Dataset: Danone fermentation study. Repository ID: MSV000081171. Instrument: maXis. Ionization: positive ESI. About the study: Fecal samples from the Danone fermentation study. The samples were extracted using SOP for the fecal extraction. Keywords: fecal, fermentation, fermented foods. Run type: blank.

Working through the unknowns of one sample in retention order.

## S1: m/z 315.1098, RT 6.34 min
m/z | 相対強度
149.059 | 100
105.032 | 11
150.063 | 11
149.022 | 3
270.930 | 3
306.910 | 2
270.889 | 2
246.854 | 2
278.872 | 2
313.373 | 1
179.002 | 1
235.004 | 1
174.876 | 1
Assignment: Candidate ion formulas, none certain: C15H15N4O4+ 0.11. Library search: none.

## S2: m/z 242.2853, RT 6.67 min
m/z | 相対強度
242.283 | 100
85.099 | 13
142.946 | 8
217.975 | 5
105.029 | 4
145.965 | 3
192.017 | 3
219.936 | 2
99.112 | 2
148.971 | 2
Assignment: Best ion formula, uncertain: C16H36N+. This scan alone may not settle the call.

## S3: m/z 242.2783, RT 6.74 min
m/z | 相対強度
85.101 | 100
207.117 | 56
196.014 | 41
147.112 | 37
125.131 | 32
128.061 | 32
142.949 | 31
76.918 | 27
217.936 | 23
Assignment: Formula: undetermined. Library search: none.

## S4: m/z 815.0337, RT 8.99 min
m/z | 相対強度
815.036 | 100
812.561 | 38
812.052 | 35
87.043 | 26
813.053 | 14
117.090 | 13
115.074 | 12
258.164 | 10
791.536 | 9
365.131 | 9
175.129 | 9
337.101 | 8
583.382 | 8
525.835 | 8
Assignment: Small ions: 87.043 C4H7O2+. Formula: undetermined. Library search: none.

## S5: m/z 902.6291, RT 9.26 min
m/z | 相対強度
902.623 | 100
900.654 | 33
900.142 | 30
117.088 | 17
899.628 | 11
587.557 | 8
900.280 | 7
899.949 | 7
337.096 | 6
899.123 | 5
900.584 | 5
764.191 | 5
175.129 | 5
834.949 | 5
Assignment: Formula: undetermined. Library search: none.

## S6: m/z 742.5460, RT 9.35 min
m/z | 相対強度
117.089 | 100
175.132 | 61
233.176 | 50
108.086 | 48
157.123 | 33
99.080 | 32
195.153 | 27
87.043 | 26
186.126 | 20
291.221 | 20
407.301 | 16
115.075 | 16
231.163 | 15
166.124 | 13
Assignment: Small ions: 157.123 C9H17O2+, 115.075 C6H11O2+. Formula: undetermined. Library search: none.

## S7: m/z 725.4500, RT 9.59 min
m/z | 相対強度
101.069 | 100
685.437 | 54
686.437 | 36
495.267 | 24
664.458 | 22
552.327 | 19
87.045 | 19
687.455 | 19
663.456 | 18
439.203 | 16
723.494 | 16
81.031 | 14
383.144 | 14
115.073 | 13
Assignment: Small ions: 87.045 C4H7O2+. Formula: undetermined. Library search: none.
